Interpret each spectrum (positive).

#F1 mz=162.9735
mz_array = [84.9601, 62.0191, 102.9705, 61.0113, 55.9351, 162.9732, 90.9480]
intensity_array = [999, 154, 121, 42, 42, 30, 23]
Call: Likely inorganic or metal-containing ion. Estimated probability 0.80. RT 57 s.

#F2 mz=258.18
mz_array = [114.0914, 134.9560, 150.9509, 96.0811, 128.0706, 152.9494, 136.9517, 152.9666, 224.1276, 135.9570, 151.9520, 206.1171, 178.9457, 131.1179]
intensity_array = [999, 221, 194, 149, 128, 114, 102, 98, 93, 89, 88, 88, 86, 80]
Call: Low-mass fragments fit 131.1179 C6H15N2O+, 128.0706 C6H10NO2+, 114.0914 C6H12NO+, 96.0811 C6H10N+. Formula: undetermined. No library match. RT 57 s.

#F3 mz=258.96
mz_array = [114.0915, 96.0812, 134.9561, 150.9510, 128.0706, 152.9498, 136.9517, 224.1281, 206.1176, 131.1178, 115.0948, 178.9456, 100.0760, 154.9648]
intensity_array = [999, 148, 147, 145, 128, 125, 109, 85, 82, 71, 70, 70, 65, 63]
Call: Likely inorganic or metal-containing ion. A better scan would help confirm this. Estimated probability 0.78. RT 58 s.

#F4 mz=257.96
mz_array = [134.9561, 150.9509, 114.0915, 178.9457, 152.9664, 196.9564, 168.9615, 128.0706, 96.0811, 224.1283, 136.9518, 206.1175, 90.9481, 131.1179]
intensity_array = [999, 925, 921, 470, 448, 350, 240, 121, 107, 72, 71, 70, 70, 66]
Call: Likely inorganic or metal-containing ion. Estimated probability 0.80. RT 58 s.

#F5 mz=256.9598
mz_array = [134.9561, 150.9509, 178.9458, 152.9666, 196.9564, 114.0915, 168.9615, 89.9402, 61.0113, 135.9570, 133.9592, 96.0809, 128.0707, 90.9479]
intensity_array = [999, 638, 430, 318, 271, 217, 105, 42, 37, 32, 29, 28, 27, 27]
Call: Likely inorganic or metal-containing ion. Estimated probability 0.80. RT 58 s.

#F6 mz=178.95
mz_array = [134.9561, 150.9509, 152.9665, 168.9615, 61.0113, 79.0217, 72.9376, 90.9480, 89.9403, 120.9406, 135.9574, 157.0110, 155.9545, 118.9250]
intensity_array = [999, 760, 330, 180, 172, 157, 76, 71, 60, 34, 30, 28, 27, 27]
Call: Likely inorganic or metal-containing ion. Estimated probability 0.80. RT 58 s.

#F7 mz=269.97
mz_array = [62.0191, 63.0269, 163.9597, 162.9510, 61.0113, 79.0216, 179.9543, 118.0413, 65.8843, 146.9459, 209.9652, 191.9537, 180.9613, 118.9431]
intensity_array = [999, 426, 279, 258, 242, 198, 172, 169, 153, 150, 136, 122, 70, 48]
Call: Likely inorganic or metal-containing ion. Estimated probability 0.80. RT 59 s.

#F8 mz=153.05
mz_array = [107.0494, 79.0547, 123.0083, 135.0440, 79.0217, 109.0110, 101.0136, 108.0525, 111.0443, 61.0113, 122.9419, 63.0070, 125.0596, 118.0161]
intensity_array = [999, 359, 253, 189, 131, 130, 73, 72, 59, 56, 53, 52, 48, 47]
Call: Low-mass fragments fit 79.0547 C6H7+. Formula: undetermined. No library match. RT 59 s.

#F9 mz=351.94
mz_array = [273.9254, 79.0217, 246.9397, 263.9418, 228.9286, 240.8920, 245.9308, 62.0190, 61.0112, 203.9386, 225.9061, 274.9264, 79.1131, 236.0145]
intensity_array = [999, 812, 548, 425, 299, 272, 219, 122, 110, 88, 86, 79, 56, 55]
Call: Likely inorganic or metal-containing ion. Estimated probability 0.80. RT 59 s.

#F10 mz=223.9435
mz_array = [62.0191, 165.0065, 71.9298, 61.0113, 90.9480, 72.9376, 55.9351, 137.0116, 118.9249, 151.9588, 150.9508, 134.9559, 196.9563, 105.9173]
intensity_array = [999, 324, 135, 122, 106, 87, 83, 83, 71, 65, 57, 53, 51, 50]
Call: Likely inorganic or metal-containing ion. Estimated probability 0.80. RT 60 s.

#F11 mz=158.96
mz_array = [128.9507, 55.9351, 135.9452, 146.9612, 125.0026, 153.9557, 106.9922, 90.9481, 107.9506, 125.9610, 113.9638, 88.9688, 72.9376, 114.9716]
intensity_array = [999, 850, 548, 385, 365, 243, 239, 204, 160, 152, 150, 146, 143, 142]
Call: Likely inorganic or metal-containing ion. Estimated probability 0.80. RT 60 s.

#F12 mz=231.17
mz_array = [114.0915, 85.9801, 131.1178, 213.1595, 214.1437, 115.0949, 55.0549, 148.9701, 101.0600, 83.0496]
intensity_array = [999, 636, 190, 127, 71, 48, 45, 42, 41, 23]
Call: Low-mass fragments fit 131.1178 C6H15N2O+, 114.0915 C6H12NO+. Formula: undetermined. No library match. RT 61 s.

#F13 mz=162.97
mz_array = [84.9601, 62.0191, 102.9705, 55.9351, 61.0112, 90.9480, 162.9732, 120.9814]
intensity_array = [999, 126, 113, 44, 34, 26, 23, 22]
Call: Likely inorganic or metal-containing ion. Estimated probability 0.80. RT 61 s.

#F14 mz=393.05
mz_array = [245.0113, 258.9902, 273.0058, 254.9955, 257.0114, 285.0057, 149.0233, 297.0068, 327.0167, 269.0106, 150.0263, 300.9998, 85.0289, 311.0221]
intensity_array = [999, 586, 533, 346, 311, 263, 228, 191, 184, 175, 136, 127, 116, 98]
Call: Likely metal adduct ion. Estimated probability 0.60. RT 61 s.

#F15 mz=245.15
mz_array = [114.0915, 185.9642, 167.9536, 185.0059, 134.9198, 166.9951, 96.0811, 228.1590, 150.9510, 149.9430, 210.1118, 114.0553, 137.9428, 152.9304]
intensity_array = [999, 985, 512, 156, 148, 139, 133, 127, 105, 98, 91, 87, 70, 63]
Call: Low-mass fragments fit 114.0915 C6H12NO+, 114.0553 C5H8NO2+, 96.0811 C6H10N+. Formula: undetermined. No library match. RT 62 s.

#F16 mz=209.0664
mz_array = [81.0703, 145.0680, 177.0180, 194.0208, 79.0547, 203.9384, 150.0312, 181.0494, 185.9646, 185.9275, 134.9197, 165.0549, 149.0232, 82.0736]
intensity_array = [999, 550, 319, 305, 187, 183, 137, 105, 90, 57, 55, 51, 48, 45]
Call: Formula: undetermined. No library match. RT 63 s.

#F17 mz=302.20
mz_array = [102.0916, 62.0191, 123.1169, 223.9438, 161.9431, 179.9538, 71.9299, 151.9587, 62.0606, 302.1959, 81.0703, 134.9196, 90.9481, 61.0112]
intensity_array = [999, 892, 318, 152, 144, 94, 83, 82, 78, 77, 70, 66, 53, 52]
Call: Low-mass fragments fit 123.1169 C9H15+, 102.0916 C5H12NO+, 81.0703 C6H9+. Formula: undetermined. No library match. RT 63 s.

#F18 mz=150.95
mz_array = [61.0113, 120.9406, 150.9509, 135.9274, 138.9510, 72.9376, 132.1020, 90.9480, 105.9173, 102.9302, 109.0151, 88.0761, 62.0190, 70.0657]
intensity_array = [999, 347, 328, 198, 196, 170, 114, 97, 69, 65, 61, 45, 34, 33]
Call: Likely inorganic or metal-containing ion. A better scan would help confirm this. Estimated probability 0.78. RT 64 s.

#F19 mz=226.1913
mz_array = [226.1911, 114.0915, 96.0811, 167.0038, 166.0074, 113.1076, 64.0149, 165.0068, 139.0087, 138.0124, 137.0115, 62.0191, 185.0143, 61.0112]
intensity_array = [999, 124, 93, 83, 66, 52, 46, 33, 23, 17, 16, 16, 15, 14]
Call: Low-mass fragments fit 114.0915 C6H12NO+, 113.1076 C6H13N2+, 96.0811 C6H10N+. Formula: undetermined. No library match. RT 64 s.

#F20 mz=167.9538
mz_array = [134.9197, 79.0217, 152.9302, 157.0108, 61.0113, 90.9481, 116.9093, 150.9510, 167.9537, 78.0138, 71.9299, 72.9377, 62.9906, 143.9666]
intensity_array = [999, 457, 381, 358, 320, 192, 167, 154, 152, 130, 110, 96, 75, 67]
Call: Probably not a sample metabolite as such: iron adduct ion, FeC2H8O3S+. Estimated probability 0.97. RT 65 s.

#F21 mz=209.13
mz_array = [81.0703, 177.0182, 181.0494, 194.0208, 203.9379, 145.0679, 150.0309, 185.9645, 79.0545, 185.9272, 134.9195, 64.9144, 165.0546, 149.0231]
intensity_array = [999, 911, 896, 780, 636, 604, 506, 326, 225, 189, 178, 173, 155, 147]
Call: Low-mass fragments fit 81.0703 C6H9+, 79.0545 C6H7+. Formula: undetermined. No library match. RT 65 s.

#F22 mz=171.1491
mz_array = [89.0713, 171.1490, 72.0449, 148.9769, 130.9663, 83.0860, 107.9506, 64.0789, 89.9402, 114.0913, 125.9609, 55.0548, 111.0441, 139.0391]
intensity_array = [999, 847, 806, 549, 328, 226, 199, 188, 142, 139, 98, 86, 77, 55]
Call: Low-mass fragments fit 114.0913 C6H12NO+, 89.0713 C3H9N2O+, 83.0860 C6H11+, 72.0449 C3H6NO+, 55.0548 C4H7+. Formula: undetermined. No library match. RT 66 s.

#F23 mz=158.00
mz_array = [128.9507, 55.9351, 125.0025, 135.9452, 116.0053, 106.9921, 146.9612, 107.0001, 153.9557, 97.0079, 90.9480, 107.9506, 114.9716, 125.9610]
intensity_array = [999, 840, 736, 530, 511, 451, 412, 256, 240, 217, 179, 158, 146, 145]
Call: Likely inorganic or metal-containing ion. Estimated probability 0.80. RT 66 s.

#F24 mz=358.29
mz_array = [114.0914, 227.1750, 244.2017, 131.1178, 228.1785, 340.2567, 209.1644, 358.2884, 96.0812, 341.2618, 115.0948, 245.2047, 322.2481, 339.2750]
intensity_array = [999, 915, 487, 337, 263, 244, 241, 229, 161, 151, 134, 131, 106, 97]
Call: Ion C18H37N4O3+, likely [M+H]+ of C18H36N4O3; structure open. The selected precursor is its M+1 isotope peak. Estimated probability 0.85. RT 68 s.

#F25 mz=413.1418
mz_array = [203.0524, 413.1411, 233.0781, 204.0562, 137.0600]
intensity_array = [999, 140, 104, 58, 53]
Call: Low-mass fragments fit 137.0600 C8H9O2+. Formula: undetermined. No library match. RT 69 s.

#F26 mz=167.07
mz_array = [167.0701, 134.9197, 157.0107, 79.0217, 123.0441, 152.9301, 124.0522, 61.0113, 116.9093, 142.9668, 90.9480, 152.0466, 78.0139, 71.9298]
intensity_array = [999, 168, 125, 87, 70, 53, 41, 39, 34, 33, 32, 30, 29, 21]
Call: Low-mass fragments fit 123.0441 C7H7O2+. Formula: undetermined. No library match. RT 69 s.

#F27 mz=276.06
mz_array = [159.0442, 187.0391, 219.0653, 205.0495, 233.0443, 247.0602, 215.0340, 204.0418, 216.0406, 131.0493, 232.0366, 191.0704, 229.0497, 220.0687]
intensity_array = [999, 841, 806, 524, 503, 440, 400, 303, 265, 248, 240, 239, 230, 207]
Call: Probably not a sample metabolite as such: calcium adduct ion, CaC6H17N2O6Na+. Estimated probability 0.62. RT 72 s.

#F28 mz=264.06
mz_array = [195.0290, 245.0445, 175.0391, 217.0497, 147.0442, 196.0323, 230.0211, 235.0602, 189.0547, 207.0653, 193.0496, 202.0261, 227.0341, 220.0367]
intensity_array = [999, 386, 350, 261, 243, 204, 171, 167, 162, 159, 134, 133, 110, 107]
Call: Likely metal adduct ion. Estimated probability 0.54. RT 73 s.

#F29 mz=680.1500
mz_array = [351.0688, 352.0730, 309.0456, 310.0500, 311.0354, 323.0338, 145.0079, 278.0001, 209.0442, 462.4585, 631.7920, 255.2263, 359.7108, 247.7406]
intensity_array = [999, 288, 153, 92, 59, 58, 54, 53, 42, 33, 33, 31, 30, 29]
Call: Ion formula probably C28H32NaO18+. The selected precursor is its M+1 isotope peak. Estimated probability 0.70. RT 74 s.

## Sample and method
Source: Euphorbiaceae
Acquired on: Q-Exactive Plus
Preparation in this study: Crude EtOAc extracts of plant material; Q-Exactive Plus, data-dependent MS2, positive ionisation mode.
Extract: ethyl acetate
Material: plant crude extract
Setting: New Caledonia
Method: Q-Exactive Plus, ddMS2, positive mode
Study: New Caledonian Euphorbiaceae part1
Tags: euphorbiaceae, new-caledonia
